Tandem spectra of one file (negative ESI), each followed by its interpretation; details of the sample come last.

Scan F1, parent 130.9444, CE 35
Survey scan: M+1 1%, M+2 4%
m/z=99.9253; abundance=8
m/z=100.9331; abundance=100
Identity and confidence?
Likely inorganic or metal-containing ion. Estimated probability 0.80. Observed at 553 s.

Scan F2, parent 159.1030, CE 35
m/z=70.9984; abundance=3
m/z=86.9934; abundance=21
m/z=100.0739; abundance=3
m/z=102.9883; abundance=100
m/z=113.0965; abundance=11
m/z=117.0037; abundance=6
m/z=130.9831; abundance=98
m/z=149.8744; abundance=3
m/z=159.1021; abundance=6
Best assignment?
Best ion formula, uncertain: C8H15O3-. Some main peaks are unassigned, so the spectrum may be mixed. The spectrum may be mixed. Observed at 550 s.

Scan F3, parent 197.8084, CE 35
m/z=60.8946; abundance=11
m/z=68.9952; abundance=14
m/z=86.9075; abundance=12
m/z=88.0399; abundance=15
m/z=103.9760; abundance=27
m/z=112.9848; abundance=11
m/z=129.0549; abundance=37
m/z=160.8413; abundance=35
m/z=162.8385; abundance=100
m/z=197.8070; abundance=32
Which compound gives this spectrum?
Likely inorganic or metal-containing ion. Estimated probability 0.80. The spectrum may be mixed. Observed at 551 s.

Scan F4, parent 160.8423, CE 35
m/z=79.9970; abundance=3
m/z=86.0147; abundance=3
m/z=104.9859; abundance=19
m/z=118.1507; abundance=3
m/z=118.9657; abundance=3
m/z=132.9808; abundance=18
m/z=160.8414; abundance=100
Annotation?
Likely inorganic or metal-containing ion. Estimated probability 0.80. Observed at 553 s.

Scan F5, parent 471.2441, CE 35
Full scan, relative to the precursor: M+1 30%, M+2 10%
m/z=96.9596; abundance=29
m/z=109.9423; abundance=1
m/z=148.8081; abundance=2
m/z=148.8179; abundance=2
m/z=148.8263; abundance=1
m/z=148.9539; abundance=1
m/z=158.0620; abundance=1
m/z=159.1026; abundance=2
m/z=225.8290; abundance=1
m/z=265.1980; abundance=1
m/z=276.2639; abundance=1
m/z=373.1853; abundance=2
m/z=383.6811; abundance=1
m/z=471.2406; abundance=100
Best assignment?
C24H39O7S-; most likely C24H40O7S as [M-H]-. No structure assigned. Likely class: Steroids and steroid derivatives. This scan alone may not settle the call. Estimated probability 0.92. Observed at 550 s.
Structure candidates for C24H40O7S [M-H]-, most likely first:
  0.12 CC(CCC(=O)O)C1CCC2C3CCC4CC(OS(=O)(=O)O)CCC4(C)C3CC(O)C12C
  0.07 deoxycholic acid 12-sulfate, CC(CCC(=O)O)C1CCC2C3CCC4CC(O)CCC4(C)C3CC(OS(=O)(=O)O)C12C
  0.06 3-Ketopetromyzonol sulfate, CC(CCCOS(=O)(=O)O)C1CCC2C3C(O)CC4CC(=O)CCC4(C)C3CC(O)C12C
  0.05 CC(CCC(=O)O)C1CCC2C3CCC4CC(O)(S(=O)(=O)O)CCC4(C)C3CC(O)C12C
  0.05 Ursodeoxycholic acid 3-sulfate, CC(CCC(=O)O)C1CCC2C3C(O)CC4CC(OS(=O)(=O)O)CCC4(C)C3CCC12C
  0.65 other

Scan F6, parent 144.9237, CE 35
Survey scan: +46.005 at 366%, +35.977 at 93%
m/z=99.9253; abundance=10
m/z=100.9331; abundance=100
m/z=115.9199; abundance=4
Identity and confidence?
Likely inorganic or metal-containing ion. Estimated probability 0.80. Observed at 553 s.

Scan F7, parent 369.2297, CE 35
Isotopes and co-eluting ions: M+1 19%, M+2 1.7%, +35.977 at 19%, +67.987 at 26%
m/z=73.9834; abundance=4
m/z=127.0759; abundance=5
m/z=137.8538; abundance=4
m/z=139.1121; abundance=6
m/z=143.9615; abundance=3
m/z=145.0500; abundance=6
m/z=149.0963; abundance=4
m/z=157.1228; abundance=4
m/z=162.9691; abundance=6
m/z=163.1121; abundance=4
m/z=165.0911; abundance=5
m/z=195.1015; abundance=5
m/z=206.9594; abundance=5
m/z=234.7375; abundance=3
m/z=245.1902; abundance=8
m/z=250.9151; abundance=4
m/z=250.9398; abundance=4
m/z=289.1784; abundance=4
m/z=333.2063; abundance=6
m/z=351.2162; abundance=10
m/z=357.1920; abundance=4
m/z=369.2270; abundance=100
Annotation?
Precursor loses H2O to 351.2162, 2 H2O to 333.2063. Best ion formula, uncertain: C20H33O6-. Estimated probability 0.78. Observed at 554 s.
Structure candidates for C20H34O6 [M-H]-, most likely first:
  0.16 CCCCCC(O)C=CC1OC(C(O)CC=CCCCC(=O)O)CC1O
  0.11 CCCCCC=CCC(O)C=CC(O)C1CC(O)C(CCCC(=O)O)O1
  0.05 CCCCCC=CCC(O)C1CC(O)C(C=CC(O)CCCC(=O)O)O1
  0.05 CCCCCC=CCC1OC(C(O)C=CC(O)CCCC(=O)O)CC1O
  0.63 other

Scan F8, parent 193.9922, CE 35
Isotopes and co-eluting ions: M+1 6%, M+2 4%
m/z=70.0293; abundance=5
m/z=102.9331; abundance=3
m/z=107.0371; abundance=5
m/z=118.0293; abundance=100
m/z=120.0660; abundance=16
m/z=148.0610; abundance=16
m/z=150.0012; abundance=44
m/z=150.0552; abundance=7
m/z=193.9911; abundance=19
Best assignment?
Precursor loses CO2 to 150.0012. Best ion formula, uncertain: C8H4NO3S-. Estimated probability 0.57. Observed at 553 s.

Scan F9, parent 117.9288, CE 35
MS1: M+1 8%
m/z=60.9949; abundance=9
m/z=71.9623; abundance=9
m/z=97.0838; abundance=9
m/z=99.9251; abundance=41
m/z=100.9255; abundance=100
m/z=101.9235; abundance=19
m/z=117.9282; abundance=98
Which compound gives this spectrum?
Likely inorganic or metal-containing ion. This scan alone may not settle the call. Estimated probability 0.78. Observed at 551 s.

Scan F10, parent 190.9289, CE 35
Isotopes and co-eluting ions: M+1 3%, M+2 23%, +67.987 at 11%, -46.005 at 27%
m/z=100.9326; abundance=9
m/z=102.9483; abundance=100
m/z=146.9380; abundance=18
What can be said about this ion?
Likely inorganic or metal-containing ion. Estimated probability 0.80. Observed at 552 s.

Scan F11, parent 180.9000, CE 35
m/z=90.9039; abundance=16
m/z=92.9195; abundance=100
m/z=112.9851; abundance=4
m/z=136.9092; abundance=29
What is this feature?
Likely inorganic or metal-containing ion. Estimated probability 0.80. The spectrum may be mixed. Observed at 555 s.

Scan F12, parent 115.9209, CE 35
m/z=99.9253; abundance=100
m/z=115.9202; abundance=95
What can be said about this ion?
Likely inorganic or metal-containing ion. This scan alone may not settle the call. Estimated probability 0.78. Observed at 550 s.

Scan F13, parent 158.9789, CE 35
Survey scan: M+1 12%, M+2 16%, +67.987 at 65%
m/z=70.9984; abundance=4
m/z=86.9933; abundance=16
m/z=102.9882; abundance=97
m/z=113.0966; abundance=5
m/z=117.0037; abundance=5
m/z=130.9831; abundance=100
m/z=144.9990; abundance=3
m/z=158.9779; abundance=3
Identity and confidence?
Likely magnesium adduct ion: MgC3H3O6-. Estimated probability 0.86. Observed at 551 s.

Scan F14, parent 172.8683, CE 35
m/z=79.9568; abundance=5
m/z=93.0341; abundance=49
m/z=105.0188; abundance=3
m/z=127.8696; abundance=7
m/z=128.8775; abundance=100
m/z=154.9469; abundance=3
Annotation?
Likely inorganic or metal-containing ion. Estimated probability 0.80. The spectrum may be mixed. Observed at 551 s.

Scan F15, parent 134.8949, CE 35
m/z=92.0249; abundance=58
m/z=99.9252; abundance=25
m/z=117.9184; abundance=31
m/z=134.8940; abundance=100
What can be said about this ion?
Likely inorganic or metal-containing ion. This scan alone may not settle the call. Estimated probability 0.78. The spectrum may be mixed. Observed at 552 s.

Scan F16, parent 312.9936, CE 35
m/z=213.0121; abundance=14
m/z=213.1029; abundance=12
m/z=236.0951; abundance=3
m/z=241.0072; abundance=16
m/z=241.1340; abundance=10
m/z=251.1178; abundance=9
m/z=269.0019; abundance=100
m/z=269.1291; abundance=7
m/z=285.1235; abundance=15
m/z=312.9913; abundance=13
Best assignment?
Precursor loses CO2 to 269.0019. Best ion formula, uncertain: C14H5N2O5S-. This scan alone may not settle the call. Estimated probability 0.70. The spectrum may be mixed. Observed at 555 s.

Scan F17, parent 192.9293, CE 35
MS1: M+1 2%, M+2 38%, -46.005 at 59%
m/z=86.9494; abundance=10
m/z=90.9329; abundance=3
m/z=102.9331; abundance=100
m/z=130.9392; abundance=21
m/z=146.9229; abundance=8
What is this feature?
Likely inorganic or metal-containing ion. Estimated probability 0.80. Observed at 552 s.

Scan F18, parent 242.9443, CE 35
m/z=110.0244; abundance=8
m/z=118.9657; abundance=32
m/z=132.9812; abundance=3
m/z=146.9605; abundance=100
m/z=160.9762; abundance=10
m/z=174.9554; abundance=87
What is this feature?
Likely inorganic or metal-containing ion. This scan alone may not settle the call. Estimated probability 0.78. The spectrum may be mixed. Observed at 551 s.

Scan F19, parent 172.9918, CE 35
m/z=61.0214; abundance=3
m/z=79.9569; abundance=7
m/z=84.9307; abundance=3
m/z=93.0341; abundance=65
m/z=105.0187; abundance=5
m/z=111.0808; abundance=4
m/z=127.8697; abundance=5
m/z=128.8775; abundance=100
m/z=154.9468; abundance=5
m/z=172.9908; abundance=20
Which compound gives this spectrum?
Precursor loses SO3 to 93.0341. Ion formula C6H5O4S-; adduct and structure open. Some main peaks are unassigned, so the spectrum may be mixed. The spectrum may be mixed. Observed at 550 s.

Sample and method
Sample origin: Homo sapiens
Mass spectrometer: Thermo Fusion Tribrid Orbitrap
Study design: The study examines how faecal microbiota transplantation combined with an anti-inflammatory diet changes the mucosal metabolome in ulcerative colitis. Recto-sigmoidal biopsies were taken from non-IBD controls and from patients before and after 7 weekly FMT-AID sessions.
This injection: material: colon biopsy; treatment: none (non-IBD control); clinical group: non-IBD control; chromatography: Reversed phase; ACQUITY UPLC CSH C18 (100 x 1 mm, 1.7 um); factor: Control
Study: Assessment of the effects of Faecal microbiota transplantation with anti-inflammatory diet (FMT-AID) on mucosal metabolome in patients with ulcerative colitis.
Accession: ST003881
